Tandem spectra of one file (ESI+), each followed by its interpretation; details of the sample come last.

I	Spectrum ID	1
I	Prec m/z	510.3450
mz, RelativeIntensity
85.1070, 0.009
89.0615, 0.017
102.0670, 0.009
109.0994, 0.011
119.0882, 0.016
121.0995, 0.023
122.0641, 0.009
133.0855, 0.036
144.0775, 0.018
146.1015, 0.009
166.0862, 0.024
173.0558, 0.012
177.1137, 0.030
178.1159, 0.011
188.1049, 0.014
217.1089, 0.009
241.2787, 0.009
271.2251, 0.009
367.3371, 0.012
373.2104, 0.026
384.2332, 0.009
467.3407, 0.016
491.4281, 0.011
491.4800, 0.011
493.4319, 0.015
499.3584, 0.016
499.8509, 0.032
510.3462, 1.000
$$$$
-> Best ion formula, uncertain: C25H54NO5P2+. This scan alone may not settle the call. Retention time: 8.1 min.

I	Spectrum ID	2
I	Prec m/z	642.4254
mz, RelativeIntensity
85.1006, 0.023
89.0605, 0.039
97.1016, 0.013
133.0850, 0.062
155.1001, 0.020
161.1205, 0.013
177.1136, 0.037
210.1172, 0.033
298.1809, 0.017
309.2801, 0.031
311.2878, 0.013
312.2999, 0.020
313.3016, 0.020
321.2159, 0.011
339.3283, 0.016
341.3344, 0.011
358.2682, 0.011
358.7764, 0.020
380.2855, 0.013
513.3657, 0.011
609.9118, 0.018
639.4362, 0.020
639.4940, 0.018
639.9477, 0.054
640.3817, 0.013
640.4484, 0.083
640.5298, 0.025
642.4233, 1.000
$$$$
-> By mass alone: 97.1016 C7H13+, 85.1006 C6H13+. Retention time: 8.0 min.

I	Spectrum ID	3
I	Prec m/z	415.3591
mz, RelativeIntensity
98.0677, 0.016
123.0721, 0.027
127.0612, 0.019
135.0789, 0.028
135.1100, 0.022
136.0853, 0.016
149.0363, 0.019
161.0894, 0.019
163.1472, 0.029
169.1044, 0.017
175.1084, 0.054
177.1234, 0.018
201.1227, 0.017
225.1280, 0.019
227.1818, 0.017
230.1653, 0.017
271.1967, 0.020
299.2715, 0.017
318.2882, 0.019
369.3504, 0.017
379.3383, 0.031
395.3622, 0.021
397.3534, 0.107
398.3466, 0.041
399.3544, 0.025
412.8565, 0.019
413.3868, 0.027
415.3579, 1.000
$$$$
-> Best ion formula, uncertain: C28H47O2+. This scan alone may not settle the call. Retention time: 8.1 min.

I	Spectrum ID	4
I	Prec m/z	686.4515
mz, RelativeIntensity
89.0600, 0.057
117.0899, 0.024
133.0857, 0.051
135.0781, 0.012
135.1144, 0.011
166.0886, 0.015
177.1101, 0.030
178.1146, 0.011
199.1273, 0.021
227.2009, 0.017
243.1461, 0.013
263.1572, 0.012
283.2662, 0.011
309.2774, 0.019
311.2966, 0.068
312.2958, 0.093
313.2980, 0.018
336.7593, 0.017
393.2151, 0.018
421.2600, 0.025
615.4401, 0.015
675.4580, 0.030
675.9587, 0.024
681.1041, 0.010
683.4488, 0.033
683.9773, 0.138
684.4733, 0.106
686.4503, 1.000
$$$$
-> By mass alone: 133.0857 C6H13O3+, 89.0600 C4H9O2+. Often a marker: 133.0857 (polyethylene glycol unit), 89.0600 (polyethylene glycol unit); isomers are possible. Retention time: 7.9 min.

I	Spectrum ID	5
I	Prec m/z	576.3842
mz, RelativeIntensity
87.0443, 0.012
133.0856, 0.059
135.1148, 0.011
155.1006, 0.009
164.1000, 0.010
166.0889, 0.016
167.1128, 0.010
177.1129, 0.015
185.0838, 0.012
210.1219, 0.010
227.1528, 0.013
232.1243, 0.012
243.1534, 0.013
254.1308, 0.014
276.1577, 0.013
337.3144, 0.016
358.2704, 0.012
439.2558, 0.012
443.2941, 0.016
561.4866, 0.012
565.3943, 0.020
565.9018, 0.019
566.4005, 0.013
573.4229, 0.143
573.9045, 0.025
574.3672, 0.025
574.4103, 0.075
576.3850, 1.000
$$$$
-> By mass alone: 133.0856 C6H13O3+, 87.0443 C4H7O2+. Often a marker: 133.0856 (polyethylene glycol unit); isomers are possible. Retention time: 8.0 min.

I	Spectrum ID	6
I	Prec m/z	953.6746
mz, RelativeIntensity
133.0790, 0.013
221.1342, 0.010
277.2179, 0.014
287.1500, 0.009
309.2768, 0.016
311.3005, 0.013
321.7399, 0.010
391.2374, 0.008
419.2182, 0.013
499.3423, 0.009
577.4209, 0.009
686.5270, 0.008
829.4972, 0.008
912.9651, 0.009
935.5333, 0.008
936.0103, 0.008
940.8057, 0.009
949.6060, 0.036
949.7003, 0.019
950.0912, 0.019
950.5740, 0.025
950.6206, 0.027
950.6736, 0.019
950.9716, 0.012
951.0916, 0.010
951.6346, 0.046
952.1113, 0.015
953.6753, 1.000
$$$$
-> Best ion formula, uncertain: C48H98NaO16+. This ion alone may not settle the call. Retention time: 8.1 min.

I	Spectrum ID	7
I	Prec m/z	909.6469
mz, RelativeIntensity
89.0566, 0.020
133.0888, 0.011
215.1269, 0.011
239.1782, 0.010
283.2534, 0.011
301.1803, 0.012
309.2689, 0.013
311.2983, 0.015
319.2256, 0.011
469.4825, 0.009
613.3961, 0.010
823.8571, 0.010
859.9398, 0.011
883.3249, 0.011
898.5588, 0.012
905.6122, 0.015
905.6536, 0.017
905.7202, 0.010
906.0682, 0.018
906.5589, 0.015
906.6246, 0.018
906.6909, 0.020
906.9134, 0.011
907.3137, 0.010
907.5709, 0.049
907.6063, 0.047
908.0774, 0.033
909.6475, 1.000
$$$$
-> Best ion formula, uncertain: C46H94NaO15+. This ion alone may not settle the call. Retention time: 8.1 min.

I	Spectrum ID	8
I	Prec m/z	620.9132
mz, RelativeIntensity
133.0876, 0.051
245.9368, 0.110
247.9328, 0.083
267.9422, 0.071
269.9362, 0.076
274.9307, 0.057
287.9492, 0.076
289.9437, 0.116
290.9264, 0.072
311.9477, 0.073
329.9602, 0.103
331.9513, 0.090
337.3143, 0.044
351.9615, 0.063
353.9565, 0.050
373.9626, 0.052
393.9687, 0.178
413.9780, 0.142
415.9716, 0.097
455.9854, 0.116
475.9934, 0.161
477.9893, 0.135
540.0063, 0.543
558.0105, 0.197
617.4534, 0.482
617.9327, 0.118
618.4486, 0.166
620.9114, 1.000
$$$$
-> Reads as inorganic or metal-containing ion. Retention time: 8.0 min.
